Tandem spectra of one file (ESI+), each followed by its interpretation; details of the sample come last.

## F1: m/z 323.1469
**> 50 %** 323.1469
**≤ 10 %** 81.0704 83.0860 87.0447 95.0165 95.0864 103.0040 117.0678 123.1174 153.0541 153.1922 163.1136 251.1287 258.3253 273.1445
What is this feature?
Best ion formula, uncertain: C15H24NaO6+. A better scan would help confirm this. (p = 0.70). RT = 4.6 min.
Fragment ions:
  81.0704 C6H9+
  83.0860 C6H11+
  87.0447 C4H7O2+
  95.0864 C7H11+
  123.1174 C9H15+
  153.0541 C8H9O3+
  251.1287 C14H19O4+ (CH5NaO2 lost)
  323.1469 C15H24NaO6+ (precursor)

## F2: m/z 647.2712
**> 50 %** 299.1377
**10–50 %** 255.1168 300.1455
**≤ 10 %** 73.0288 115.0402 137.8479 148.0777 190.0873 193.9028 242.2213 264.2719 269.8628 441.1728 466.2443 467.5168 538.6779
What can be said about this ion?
Best ion formula, uncertain: C31H44NaO13+. Another ion of the same compound would help confirm this. RT = 4.6 min

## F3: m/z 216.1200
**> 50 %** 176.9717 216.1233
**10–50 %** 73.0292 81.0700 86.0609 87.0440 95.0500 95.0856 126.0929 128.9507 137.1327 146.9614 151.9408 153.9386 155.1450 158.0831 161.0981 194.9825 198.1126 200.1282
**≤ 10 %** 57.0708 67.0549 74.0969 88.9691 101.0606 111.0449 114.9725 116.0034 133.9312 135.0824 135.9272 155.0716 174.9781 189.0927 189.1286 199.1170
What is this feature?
Ion C10H18NO4+, likely [M+H]+ of C10H17NO4; structure open. Some main peaks are unassigned, so the spectrum may be mixed. RT = 4.7 min

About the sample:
Organism or sample type: Homo sapiens
MS platform: Q Exactive
Preparation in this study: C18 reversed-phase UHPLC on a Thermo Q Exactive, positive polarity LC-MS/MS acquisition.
Method: C18 RP-UHPLC, positive mode, Q Exactive
Material: blood plasma
Study: ONR HumanStudy
Repository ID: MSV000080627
